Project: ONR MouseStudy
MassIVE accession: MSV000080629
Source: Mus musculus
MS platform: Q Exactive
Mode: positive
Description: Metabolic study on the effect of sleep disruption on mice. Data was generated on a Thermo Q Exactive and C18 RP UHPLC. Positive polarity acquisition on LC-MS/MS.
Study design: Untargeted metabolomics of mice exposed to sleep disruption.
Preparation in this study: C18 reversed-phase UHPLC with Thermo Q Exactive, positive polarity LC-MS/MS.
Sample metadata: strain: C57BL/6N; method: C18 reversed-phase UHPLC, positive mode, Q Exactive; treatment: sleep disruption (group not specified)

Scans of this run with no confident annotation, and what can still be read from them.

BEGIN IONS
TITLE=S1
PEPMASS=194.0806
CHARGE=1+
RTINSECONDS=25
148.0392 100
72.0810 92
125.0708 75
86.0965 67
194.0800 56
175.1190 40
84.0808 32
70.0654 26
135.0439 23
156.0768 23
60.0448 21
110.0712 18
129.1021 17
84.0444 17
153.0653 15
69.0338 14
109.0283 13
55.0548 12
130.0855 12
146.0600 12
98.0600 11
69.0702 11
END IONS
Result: Best ion formula, uncertain: C10H12NO3+. Possibly formed in the source.

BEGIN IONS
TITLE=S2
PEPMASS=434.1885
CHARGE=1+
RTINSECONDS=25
434.1888 100 C17H32N5O4S2+ precursor
169.0971 44 C8H13N2O2+
201.0690 25
72.0810 23 C4H10N+
127.0865 15 C6H11N2O+
323.1564 13 C12H27N4O2S2+
70.0654 9 C4H8N+
416.1785 7 C17H30N5O3S2+
86.0965 6 C5H12N+
306.1293 6 C12H24N3O2S2+
183.1127 5 C9H15N2O2+
257.1967 5 C12H25N4O2+
112.1119 5 C7H14N+
235.0567 5
132.1019 5 C6H14NO2+
392.1785 5 C15H30N5O3S2+
272.1423 4 C12H22N3O2S+
240.1705 4 C12H22N3O2+
170.1008 4
112.0392 4 C5H6NO2+
84.0808 4 C5H10N+
151.0865 3 C8H11N2O+
END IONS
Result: Ion C17H32N5O4S2+, likely [M+H]+ of C17H31N5O4S2; structure open. Confidence 0.87.

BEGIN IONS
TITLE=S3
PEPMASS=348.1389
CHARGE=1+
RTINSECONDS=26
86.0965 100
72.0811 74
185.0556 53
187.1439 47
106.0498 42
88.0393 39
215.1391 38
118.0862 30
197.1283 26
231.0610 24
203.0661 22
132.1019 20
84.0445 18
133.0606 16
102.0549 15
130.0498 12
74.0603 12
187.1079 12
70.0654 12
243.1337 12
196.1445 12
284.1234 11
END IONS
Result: Mass differences fit CH2O2 + H2O to 284.1234. Small ions: 132.1019 C6H14NO2+, 130.0498 C5H8NO3+, 118.0862 C5H12NO2+, 106.0498 C3H8NO3+, 102.0549 C4H8NO2+, 88.0393 C3H6NO2+, 86.0965 C5H12N+, 84.0445 C4H6NO+, 74.0603 C3H8NO+, 72.0811 C4H10N+, 70.0654 C4H8N+. Commonly read as 86.0965 (leucine or isoleucine immonium), 84.0445 (glutamate or glutamine fragment), though other structures fit. Ranked ion formulas (unconfirmed): C13H22N3O8+ 0.29.

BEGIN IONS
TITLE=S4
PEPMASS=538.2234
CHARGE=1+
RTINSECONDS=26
86.0965 100 C5H12N+
132.1018 87 C6H14NO2+
279.1332 43 C14H19N2O4+
454.1829 43 C20H28N3O9+
150.0910 34 C9H12NO+
72.0811 27 C4H10N+
84.0808 22 C5H10N+
216.1229 21 C10H18NO4+
70.0654 19 C4H8N+
84.0444 18 C4H6NO+
180.0651 16 C9H10NO3+
110.0711 15 C5H8N3+
148.0598 15 C5H10NO4+
307.1294 15
167.0702 15 C9H11O3+
484.1908 14 C21H30N3O10+
455.1839 14
227.0907 13 C11H15O5+
129.1024 12 C6H13N2O+
201.1230 12 C9H17N2O3+
180.1017 12 C10H14NO2+
81.0336 11 C5H5O+
END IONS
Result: Best ion formula, uncertain: C21H36N3O13+. Confidence 0.52.

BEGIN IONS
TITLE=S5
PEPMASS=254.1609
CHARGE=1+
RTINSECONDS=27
195.1126 100 C10H15N2O2+
254.1608 96 C11H20N5O2+ precursor
120.0807 75 C8H10N+
236.0665 16
194.1286 14 C10H16N3O+
196.1160 12
136.0756 9 C8H10NO+
121.0841 9
167.1178 7 C9H15N2O+
84.0808 7 C5H10N+
237.1353 5 C11H17N4O2+
137.0456 5 C5H5N4O+
70.0654 5 C4H8N+
130.0861 3
125.0707 3
END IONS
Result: [M+H]+ of C11H19N5O2; a weak lead is Verpacamide A, NC(N)=NCCCC1NC(=O)C2CCCN2C1=O or something close to it. Confidence 0.55.
Chance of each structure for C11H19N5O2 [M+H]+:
  Verpacamide A, NC(N)=NCCCC1NC(=O)C2CCCN2C1=O (55%)
  other (45%)

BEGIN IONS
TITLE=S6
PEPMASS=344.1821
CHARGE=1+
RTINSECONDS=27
86.0965 100 C5H12N+
70.0654 63 C4H8N+
84.0809 62 C5H10N+
86.0602 56 C4H8NO+
231.1339 48 C10H19N2O4+
344.1818 45 C15H26N3O6+ precursor
129.1022 42 C6H13N2O+
72.0811 35 C4H10N+
185.1648 34 C10H21N2O+
132.1019 30 C6H14NO2+
182.0810 27 C9H12NO3+
116.0706 25 C5H10NO2+
130.0499 23 C5H8NO3+
84.0446 23 C4H6NO+
136.0756 23 C8H10NO+
133.0607 19 C4H9N2O3+
213.1596 16 C11H21N2O2+
187.1075 15 C8H15N2O3+
110.0715 14 C5H8N3+
130.0865 14 C6H12NO2+
151.0390 13 C8H7O3+
147.1128 11 C6H15N2O2+
END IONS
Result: Best ion formula, uncertain: C15H26N3O6+. Another ion of the same compound would help confirm this. Confidence 0.60.

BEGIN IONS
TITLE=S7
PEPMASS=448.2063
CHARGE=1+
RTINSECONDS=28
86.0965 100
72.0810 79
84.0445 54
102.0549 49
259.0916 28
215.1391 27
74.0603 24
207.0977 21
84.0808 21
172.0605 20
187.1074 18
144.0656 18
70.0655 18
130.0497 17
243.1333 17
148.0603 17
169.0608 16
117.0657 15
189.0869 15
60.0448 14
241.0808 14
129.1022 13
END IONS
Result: Small ions: 169.0608 C7H9N2O3+, 144.0656 C6H10NO3+, 130.0497 C5H8NO3+, 129.1022 C6H13N2O+, 117.0657 C4H9N2O2+, 102.0549 C4H8NO2+, 86.0965 C5H12N+, 84.0808 C5H10N+, 84.0445 C4H6NO+, 74.0603 C3H8NO+, 72.0810 C4H10N+, 70.0655 C4H8N+, 60.0448 C2H6NO+. Commonly read as 86.0965 (leucine or isoleucine immonium), 84.0808 (lysine or pipecolate immonium), 84.0445 (glutamate or glutamine fragment), though other structures fit. Ranked ion formulas (unconfirmed): C22H30N3O7+ 0.17.

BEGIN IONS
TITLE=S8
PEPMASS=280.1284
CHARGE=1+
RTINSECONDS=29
120.0807 100 C8H10N+
70.0654 19 C4H8N+
84.0809 12 C5H10N+
150.0583 12
133.0606 12 C4H9N2O3+
104.0528 9
84.0445 9 C4H6NO+
133.0317 9
86.0965 7 C5H12N+
130.0862 5 C6H12NO2+
72.0810 5 C4H10N+
56.0500 4 C3H6N+
121.0840 4
263.1025 4 C13H15N2O4+
129.1022 3
END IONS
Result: [M+H]+ of C13H17N3O4; a weak lead is Phe-Asn, NC(=O)CC(NC(=O)C(N)Cc1ccccc1)C(=O)O or something close to it. Confidence 0.58.
Chance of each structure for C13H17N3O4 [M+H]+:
  Phe-Asn, NC(=O)CC(NC(=O)C(N)Cc1ccccc1)C(=O)O (58%)
  other (42%)

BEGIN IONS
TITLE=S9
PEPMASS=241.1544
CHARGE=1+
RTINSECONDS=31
241.1545 100 C12H21N2O3+ precursor
84.0808 10 C5H10N+
120.0807 6 C8H10N+
70.0654 5 C4H8N+
129.1021 5 C6H13N2O+
110.0712 4
162.0549 4
130.0862 4 C6H12NO2+
86.0964 4 C5H12N+
72.0810 4 C4H10N+
196.0958 3 C10H14NO3+
147.1126 3 C6H15N2O2+
224.0531 3
84.0445 3 C4H6NO+
156.0768 3
224.0893 2
58.0655 2 C3H8N+
166.0492 2
178.0486 2
206.0439 2
152.0705 2 C8H10NO2+
180.1012 2 C10H14NO2+
END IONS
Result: Best ion formula, uncertain: C12H21N2O3+. Confidence 0.70.

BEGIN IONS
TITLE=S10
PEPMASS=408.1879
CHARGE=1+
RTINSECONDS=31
120.0807 100 C8H10N+
147.0763 35 C5H11N2O3+
166.0862 21 C9H12NO2+
130.0498 20 C5H8NO3+
72.0810 16 C4H10N+
86.0965 11 C5H12N+
84.0444 10 C4H6NO+
262.1189 10 C13H16N3O3+
217.0975 10 C12H13N2O2+
181.0491 9 C9H9O4+
121.0841 9
136.0756 8 C8H10NO+
261.1191 8 C9H17N4O5+
101.0709 7 C4H9N2O+
244.0930 7 C9H14N3O5+
84.0809 6 C5H10N+
245.0927 6 C13H13N2O3+
70.0654 6 C4H8N+
133.0607 6 C4H9N2O3+
217.1550 6 C10H21N2O3+
105.0699 5 C8H9+
126.0548 4 C6H8NO2+
END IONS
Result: [M+H]+ of C18H25N5O6; probably Phe-Asn-Gln, NC(=O)CCC(NC(=O)C(CC(N)=O)NC(=O)C(N)Cc1ccccc1)C(=O)O or a near isomer. Confidence 0.74.
Chance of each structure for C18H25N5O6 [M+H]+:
  Phe-Asn-Gln, NC(=O)CCC(NC(=O)C(CC(N)=O)NC(=O)C(N)Cc1ccccc1)C(=O)O (74%)
  other (26%)

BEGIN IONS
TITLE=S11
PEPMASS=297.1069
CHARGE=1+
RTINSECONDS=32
136.0756 100 C8H10NO+
152.0567 86
182.0811 86 C9H12NO3+
165.0546 85 C9H9O3+
84.0809 80 C5H10N+
192.1013 57 C11H14NO2+
88.0393 51 C3H6NO2+
251.1020 46 C12H15N2O4+
86.0965 40 C5H12N+
70.0654 38 C4H8N+
85.0397 37 C3H5N2O+
130.0862 36 C6H12NO2+
72.0810 30 C4H10N+
126.0549 30 C6H8NO2+
216.0654 30 C12H10NO3+
120.0807 28 C8H10N+
129.1021 25 C6H13N2O+
110.0712 25
60.0449 22 C2H6NO+
262.0702 21 C13H12NO5+
237.0870 18 C11H13N2O4+
173.1283 17
END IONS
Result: [M+H]+ of C13H16N2O6; probably Aspartyltyrosine, NC(CC(=O)O)C(=O)NC(Cc1ccc(O)cc1)C(=O)O or a near isomer. Class: Carboxylic acids and derivatives. Confidence 0.75.
Chance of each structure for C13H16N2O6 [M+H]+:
  Aspartyltyrosine, NC(CC(=O)O)C(=O)NC(Cc1ccc(O)cc1)C(=O)O (75%)
  NC(CC(=O)NC(Cc1ccc(O)cc1)C(=O)O)C(=O)O (3%)
  other (22%)

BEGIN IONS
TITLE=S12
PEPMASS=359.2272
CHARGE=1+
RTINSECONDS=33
147.0763 100 C5H11N2O3+
130.0498 54 C5H8NO3+
86.0965 42 C5H12N+
72.0810 39 C4H10N+
185.1647 30 C10H21N2O+
260.1600 13 C11H22N3O4+
84.0444 10 C4H6NO+
213.1596 9 C11H21N2O2+
116.0705 9 C5H10NO2+
70.0654 8 C4H8N+
101.0709 7 C4H9N2O+
173.0920 5 C7H13N2O3+
148.0801 5
120.0807 5 C8H10N+
166.0860 4 C9H12NO2+
END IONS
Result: Ion C16H31N4O5+, likely [M+H]+ of C16H30N4O5; structure open. Confidence 0.99.
Chance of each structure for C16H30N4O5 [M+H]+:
  Val-Leu-Gln, CC(C)CC(NC(=O)C(N)C(C)C)C(=O)NC(CCC(N)=O)C(=O)O (21%)
  Val-Ile-Gln, CCC(C)C(NC(=O)C(N)C(C)C)C(=O)NC(CCC(N)=O)C(=O)O (12%)
  other (67%)

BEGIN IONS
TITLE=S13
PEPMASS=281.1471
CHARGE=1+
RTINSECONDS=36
281.1493 100 C14H21N2O4+ precursor
136.0757 85 C8H10NO+
72.0810 77 C4H10N+
123.0790 35
235.1440 24 C13H19N2O2+
120.0807 23 C8H10N+
84.0809 18 C5H10N+
122.0712 13
182.0811 12 C9H12NO3+
86.0965 11 C5H12N+
70.0654 10 C4H8N+
137.0793 8
195.1126 8 C10H15N2O2+
134.0600 8 C8H8NO+
60.0812 7 C3H10N+
84.0445 6 C4H6NO+
119.0491 6 C8H7O+
165.0547 5 C9H9O3+
130.0861 5 C6H12NO2+
116.0707 5 C5H10NO2+
129.1022 5 C6H13N2O+
176.0705 5 C10H10NO2+
END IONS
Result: [M+H]+ of C14H20N2O4; probably Val-Tyr, CC(C)C(N)C(=O)NC(Cc1ccc(O)cc1)C(=O)O or a near isomer. Confidence 0.71.
Chance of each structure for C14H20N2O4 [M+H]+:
  Val-Tyr, CC(C)C(N)C(=O)NC(Cc1ccc(O)cc1)C(=O)O (71%)
  other (29%)

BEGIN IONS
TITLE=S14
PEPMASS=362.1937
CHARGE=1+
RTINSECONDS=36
86.0965 100 C5H12N+
215.1391 29 C10H19N2O3+
151.0389 25 C8H7O3+
201.1232 18 C9H17N2O3+
243.1337 17 C11H19N2O4+
102.0549 10 C4H8NO2+
120.0654 10 C4H10NO3+
231.0975 10 C9H15N2O5+
213.0868 7 C9H13N2O4+
87.0997 6
70.0654 6 C4H8N+
84.0445 4 C4H6NO+
72.0810 4 C4H10N+
219.1339 4
216.1425 4
197.1282 3
229.1182 3
152.0424 3
END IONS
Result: Ion C15H28N3O7+, likely [M+H]+ of C15H27N3O7; structure open. A better scan would help confirm this. Confidence 0.79.
Chance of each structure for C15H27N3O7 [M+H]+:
  Leu-Glu-Thr, CC(C)CC(N)C(=O)NC(CCC(=O)O)C(=O)NC(C(=O)O)C(C)O (7%)
  Ile-Glu-Thr, CCC(C)C(N)C(=O)NC(CCC(=O)O)C(=O)NC(C(=O)O)C(C)O (3%)
  Leu-Thr-Glu, CC(C)CC(N)C(=O)NC(C(=O)NC(CCC(=O)O)C(=O)O)C(C)O (3%)
  other (87%)

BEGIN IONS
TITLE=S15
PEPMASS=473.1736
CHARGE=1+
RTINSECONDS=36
208.0604 100 C10H10NO4+
86.0965 59 C5H12N+
70.0655 57 C4H8N+
389.1344 52 C19H21N2O7+
165.0547 40 C9H9O3+
72.0811 39 C4H10N+
182.0812 36 C9H12NO3+
201.1234 35 C9H17N2O3+
229.1182 34 C10H17N2O4+
116.0705 33 C5H10NO2+
136.0756 32 C8H10NO+
130.0498 30 C5H8NO3+
97.0284 29 C5H5O2+
84.0808 28 C5H10N+
212.0913 26 C10H14NO4+
132.1017 25 C6H14NO2+
186.1238 25
437.1552 25 C20H25N2O9+
294.0972 24 C14H16NO6+
187.1077 24 C8H15N2O3+
129.1020 23 C6H13N2O+
84.0444 23 C4H6NO+
END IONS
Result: Best ion formula, uncertain: C20H29N2O11+. A better scan would help confirm this. Confidence 0.66.
